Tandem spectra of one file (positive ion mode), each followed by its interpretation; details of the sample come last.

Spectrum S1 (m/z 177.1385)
strong (>30%): 177.1381 [precursor]
medium (5-30%): 134.0962 [C9H12N+ (C2H5N lost)] 153.9364
weak (<5%): 54.0524 83.9321 95.0606 119.0488 133.9757 135.9254 136.0864 136.1117 [C9H14N+ (C2H3N lost)] 140.1195 160.1116 [C11H14N+ (NH3 lost)] 163.8071
Annotation: Ion C11H17N2+, likely [M+H]+ of C11H16N2; structure open. Confidence 0.88. Elutes at 8.5 min.
Candidates for C11H16N2 [M+H]+, with the chance of each: 1-(3-Methylphenyl)piperazine, Cc1cccc(N2CCNCC2)c1 (20%); 1-(4-methylphenyl)piperazine, Cc1ccc(N2CCNCC2)cc1 (5%); Ortho-Methylphenylpiperazine, Cc1ccccc1N1CCNCC1 (3%); 1-methyl-3-phenylpiperazine, CN1CCNC(c2ccccc2)C1 (3%); something else (69%)

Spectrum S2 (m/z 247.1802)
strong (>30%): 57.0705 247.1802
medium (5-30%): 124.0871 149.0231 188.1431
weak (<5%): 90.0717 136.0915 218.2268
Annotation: Ion formula C15H23N2O+; adduct and structure open. A better scan would help confirm this. Elutes at 8.6 min.

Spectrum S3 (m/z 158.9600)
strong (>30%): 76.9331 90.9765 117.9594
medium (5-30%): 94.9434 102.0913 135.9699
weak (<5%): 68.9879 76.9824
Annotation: Reads as inorganic or metal-containing ion. Confidence 0.80. Elutes at 8.6 min.

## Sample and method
Mass spectrometer: Q Exactive
Run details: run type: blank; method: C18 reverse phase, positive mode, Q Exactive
Dataset: CMI - SEED - Cecum Metabolomics
